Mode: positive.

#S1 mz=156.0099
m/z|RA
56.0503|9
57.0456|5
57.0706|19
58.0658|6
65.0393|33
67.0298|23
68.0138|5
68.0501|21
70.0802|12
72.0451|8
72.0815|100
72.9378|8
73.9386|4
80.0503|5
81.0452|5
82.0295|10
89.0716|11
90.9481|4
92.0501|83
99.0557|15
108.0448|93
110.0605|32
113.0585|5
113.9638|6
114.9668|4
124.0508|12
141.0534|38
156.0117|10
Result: Ion C6H6NO2S+, likely [M+H]+ of C6H5NO2S; structure open. Retention time: 2.5 min.

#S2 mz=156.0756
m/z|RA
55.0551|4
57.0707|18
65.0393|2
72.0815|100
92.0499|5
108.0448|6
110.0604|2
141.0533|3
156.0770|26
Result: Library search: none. No formula scored well. By mass alone: 108.0448 C6H6NO+, 72.0815 C4H10N+, 57.0707 C4H9+. Retention time: 2.5 min.

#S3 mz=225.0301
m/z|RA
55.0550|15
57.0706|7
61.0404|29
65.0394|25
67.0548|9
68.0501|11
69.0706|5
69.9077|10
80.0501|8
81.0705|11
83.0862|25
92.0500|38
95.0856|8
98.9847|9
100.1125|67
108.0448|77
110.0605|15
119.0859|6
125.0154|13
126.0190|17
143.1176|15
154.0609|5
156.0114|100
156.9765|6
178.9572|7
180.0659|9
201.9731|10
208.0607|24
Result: Best ion formula, uncertain: C7H10N2NaO3S+. The call may need more than this one scan. Retention time: 2.6 min.
Structure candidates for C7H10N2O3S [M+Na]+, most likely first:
4-amino-N-methoxybenzenesulfonamide, CONS(=O)(=O)c1ccc(N)cc1: 13%
4-amino-N-hydroxy-N-methylbenzenesulfonamide, CN(O)S(=O)(=O)c1ccc(N)cc1: 9%
other: 78%
Fragment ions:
55.0550: C4H7+
57.0706: C4H9+
65.0394: C5H5+
67.0548: C5H7+
68.0501: C4H6N+
69.0706: C5H9+
80.0501: C5H6N+
81.0705: C6H9+
92.0500: C6H6N+
108.0448: C6H6NO+
110.0605: C6H8NO+
125.0154: C3H6N2NaS+
126.0190: C5H4NO3+ (C2H6NNaS lost)
156.0114: C6H6NO2S+ (CH4NNaO lost)

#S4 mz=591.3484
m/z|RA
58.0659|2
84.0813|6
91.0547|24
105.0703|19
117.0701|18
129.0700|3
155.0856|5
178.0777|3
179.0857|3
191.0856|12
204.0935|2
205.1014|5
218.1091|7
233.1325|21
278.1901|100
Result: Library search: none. No formula scored well. By mass alone: 155.0856 C12H11+, 117.0701 C9H9+, 105.0703 C8H9+, 91.0547 C7H7+, 84.0813 C5H10N+. Commonly read as 91.0547 (benzyl or tropylium), though other structures fit. Retention time: 2.6 min.

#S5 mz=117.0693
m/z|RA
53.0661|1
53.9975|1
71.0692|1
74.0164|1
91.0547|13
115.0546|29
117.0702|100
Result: Ion formula C9H9+; adduct and structure open. Retention time: 2.6 min.

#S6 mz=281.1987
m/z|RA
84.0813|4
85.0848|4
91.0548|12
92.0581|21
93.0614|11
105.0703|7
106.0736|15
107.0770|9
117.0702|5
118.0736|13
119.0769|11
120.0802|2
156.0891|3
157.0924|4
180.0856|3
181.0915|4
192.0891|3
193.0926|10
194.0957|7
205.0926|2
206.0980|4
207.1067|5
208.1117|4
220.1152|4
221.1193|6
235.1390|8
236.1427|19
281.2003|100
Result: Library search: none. No formula scored well. Precursor loses C2H7N to 236.1427. By mass alone: 117.0702 C9H9+, 105.0703 C8H9+, 91.0548 C7H7+, 84.0813 C5H10N+. Commonly read as 91.0548 (benzyl or tropylium), 84.0813 (lysine or pipecolate immonium), though other structures fit. Retention time: 2.6 min.

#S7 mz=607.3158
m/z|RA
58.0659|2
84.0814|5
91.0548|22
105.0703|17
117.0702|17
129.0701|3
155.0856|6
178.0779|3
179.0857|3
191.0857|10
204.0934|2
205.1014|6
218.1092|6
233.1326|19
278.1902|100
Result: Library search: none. Formula candidates: C38H43N2O5+ 0.18. By mass alone: 155.0856 C12H11+, 117.0702 C9H9+, 105.0703 C8H9+, 91.0548 C7H7+, 84.0814 C5H10N+. Commonly read as 91.0548 (benzyl or tropylium), though other structures fit. Retention time: 2.6 min.

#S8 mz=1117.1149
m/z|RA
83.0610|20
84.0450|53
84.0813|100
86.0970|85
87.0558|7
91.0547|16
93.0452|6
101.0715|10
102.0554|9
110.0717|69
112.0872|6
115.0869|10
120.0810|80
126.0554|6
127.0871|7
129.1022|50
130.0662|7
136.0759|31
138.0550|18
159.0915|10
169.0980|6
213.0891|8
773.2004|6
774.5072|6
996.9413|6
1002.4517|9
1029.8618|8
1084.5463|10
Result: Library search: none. No formula scored well. By mass alone: 169.0980 C8H13N2O2+, 130.0662 C9H8N+, 127.0871 C6H11N2O+, 126.0554 C6H8NO2+, 120.0810 C8H10N+, 115.0869 C5H11N2O+, 112.0872 C5H10N3+, 110.0717 C5H8N3+, 102.0554 C4H8NO2+, 101.0715 C4H9N2O+, 93.0452 C5H5N2+, 91.0547 C7H7+, 87.0558 C3H7N2O+, 86.0970 C5H12N+, 84.0813 C5H10N+, 84.0450 C4H6NO+, 83.0610 C4H7N2+. Commonly read as 120.0810 (phenylalanine immonium), 110.0717 (histidine immonium), 91.0547 (benzyl or tropylium), though other structures fit. Retention time: 2.6 min.

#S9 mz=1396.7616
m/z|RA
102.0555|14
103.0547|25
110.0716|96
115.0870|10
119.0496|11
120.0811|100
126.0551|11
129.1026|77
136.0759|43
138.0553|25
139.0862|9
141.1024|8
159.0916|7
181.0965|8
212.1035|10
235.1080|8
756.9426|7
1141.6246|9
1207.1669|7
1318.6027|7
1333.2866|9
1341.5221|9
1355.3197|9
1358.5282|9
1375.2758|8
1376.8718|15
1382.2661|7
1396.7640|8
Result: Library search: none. No formula scored well. By mass alone: 138.0553 C7H8NO2+, 129.1026 C6H13N2O+, 120.0811 C8H10N+, 115.0870 C5H11N2O+, 110.0716 C5H8N3+, 103.0547 C8H7+, 102.0555 C4H8NO2+. Commonly read as 120.0811 (phenylalanine immonium), 110.0716 (histidine immonium), though other structures fit. Retention time: 2.6 min.

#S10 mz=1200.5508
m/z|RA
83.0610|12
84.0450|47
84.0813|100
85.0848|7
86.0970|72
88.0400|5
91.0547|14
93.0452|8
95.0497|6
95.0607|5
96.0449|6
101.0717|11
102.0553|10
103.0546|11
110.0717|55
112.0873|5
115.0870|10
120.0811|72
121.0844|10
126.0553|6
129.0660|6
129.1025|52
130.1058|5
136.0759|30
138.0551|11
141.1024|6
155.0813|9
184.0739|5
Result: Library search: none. No formula scored well. By mass alone: 136.0759 C8H10NO+, 129.1025 C6H13N2O+, 129.0660 C5H9N2O2+, 126.0553 C6H8NO2+, 120.0811 C8H10N+, 115.0870 C5H11N2O+, 110.0717 C5H8N3+, 103.0546 C8H7+, 102.0553 C4H8NO2+, 101.0717 C4H9N2O+, 96.0449 C5H6NO+, 95.0497 C6H7O+, 93.0452 C5H5N2+, 91.0547 C7H7+, 88.0400 C3H6NO2+, 86.0970 C5H12N+, 84.0813 C5H10N+, 84.0450 C4H6NO+, 83.0610 C4H7N2+. Commonly read as 136.0759 (tyrosine immonium), 120.0811 (phenylalanine immonium), 110.0717 (histidine immonium), though other structures fit. Retention time: 2.6 min.

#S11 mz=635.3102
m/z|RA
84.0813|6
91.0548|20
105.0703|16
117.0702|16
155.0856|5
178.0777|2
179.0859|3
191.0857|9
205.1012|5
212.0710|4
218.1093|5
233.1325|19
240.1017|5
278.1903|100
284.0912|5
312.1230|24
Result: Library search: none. No formula scored well. By mass alone: 117.0702 C9H9+, 105.0703 C8H9+, 91.0548 C7H7+, 84.0813 C5H10N+. Commonly read as 91.0548 (benzyl or tropylium), though other structures fit. Retention time: 2.6 min.

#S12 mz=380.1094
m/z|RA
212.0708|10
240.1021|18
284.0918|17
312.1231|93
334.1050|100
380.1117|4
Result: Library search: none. Formula candidates: C19H17F3NO4+ 0.70; C19H19NNaO6+ 0.26. Top candidate: [M+H]+ of C19H16F3NO4. Under C19H17F3NO4+: assigned ions: 334.1050 C18H15F3NO2+, 284.0918 C16H14NO4+, 240.1021 C15H14NO2+, 212.0708 C13H10NO2+. Precursor loses CH2O2 to 334.1050. Retention time: 2.6 min.

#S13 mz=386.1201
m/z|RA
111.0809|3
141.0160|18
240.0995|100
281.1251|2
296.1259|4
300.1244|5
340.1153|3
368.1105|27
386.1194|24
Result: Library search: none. Formula candidates: C18H21NNaO7+ 0.78. Top candidate: [M+Na]+ of C18H21NO7. Under C18H21NNaO7+: fragment formulas: 368.1105 C18H19NNaO6+, 300.1244 C17H18NO4+, 296.1259 C16H19NNaO3+, 240.0995 C13H15NNaO2+, 141.0160 C4H6NaO4+. Retention time: 2.6 min.

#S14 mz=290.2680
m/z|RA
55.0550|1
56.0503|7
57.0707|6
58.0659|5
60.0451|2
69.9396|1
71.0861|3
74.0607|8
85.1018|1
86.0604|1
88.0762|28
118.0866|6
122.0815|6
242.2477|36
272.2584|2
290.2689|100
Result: Ion C16H36NO3+, likely [M+H]+ of C16H35NO3; structure open. Class: Organonitrogen compounds. Retention time: 2.7 min.
Structure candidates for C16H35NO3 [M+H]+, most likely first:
N,N-bis(2-hydroxyethyl)dodecan-1-amine oxide, CCCCCCCCCCCC[N+]([O-])(CCO)CCO: 49%
other: 51%
Fragment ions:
56.0503: C3H6N+
57.0707: C4H9+
58.0659: C3H8N+
60.0451: C2H6NO+
71.0861: C5H11+
74.0607: C3H8NO+
88.0762: C4H10NO+
118.0866: C5H12NO2+
122.0815: C4H12NO3+
272.2584: C16H34NO2+ (H2O lost)
290.2689: C16H36NO3+ precursor

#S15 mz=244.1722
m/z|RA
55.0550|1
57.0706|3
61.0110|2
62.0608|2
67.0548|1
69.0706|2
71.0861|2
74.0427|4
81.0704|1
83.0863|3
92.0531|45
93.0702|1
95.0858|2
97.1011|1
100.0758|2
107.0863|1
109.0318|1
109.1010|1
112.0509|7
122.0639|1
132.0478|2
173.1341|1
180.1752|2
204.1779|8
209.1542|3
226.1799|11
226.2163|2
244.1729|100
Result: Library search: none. Formula candidates: C13H26NOS+ 0.34. By mass alone: 83.0863 C6H11+, 71.0861 C5H11+, 57.0706 C4H9+. Retention time: 2.7 min.

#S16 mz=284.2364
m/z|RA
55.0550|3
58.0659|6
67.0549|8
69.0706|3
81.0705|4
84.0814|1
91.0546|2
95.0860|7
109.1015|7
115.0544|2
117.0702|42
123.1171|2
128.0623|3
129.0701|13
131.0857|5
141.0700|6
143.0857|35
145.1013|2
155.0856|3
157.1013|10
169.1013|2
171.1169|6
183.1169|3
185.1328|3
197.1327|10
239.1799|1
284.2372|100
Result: Ion C20H30N+, likely [M+H]+ of C20H29N; structure open. Retention time: 2.7 min.
Structure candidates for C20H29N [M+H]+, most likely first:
CN(C)CCC=C1c2ccccc2CCC2CCCCC12: 28%
other: 72%
Fragment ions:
55.0550: C4H7+
58.0659: C3H8N+
67.0549: C5H7+
69.0706: C5H9+
81.0705: C6H9+
91.0546: C7H7+
95.0860: C7H11+
109.1015: C8H13+
115.0544: C9H7+
117.0702: C9H9+
123.1171: C9H15+
129.0701: C10H9+
131.0857: C10H11+
141.0700: C11H9+
143.0857: C11H11+
145.1013: C11H13+
155.0856: C12H11+
157.1013: C12H13+
169.1013: C13H13+
171.1169: C13H15+
183.1169: C14H15+
185.1328: C14H17+ (C6H13N lost)
197.1327: C15H17+ (C5H13N lost)
284.2372: C20H30N+ precursor

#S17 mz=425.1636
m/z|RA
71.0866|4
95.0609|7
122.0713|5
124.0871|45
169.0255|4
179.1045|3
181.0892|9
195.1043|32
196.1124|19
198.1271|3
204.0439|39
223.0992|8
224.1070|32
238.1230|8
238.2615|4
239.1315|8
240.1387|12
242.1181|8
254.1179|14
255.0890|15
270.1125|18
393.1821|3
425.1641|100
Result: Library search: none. Formula candidates: C22H25N4O3S+ 0.57. Top candidate: [M+H]+ of C22H24N4O3S. Under C22H25N4O3S+: fragments: 255.0890 C13H11N4O2+, 254.1179 C16H16NO2+, 242.1181 C15H16NO2+, 223.0992 C13H11N4+, 124.0871 C6H10N3+, 122.0713 C6H8N3+, 95.0609 C5H7N2+, 71.0866 C5H11+. Retention time: 2.7 min.

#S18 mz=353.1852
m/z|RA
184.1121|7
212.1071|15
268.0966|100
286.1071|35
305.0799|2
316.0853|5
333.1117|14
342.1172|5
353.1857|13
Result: Ion formula C21H25N2O3+; adduct and structure open. Retention time: 2.8 min.

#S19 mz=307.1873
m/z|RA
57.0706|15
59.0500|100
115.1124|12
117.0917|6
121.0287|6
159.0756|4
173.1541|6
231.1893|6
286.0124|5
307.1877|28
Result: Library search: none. Formula candidates: C16H28NaO4+ 0.09. By mass alone: 117.0917 C6H13O2+, 115.1124 C7H15O+, 59.0500 C3H7O+, 57.0706 C4H9+. Retention time: 2.8 min.

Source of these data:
Study organism: Mus musculus
Mass spectrometer: Q Exactive Plus
Study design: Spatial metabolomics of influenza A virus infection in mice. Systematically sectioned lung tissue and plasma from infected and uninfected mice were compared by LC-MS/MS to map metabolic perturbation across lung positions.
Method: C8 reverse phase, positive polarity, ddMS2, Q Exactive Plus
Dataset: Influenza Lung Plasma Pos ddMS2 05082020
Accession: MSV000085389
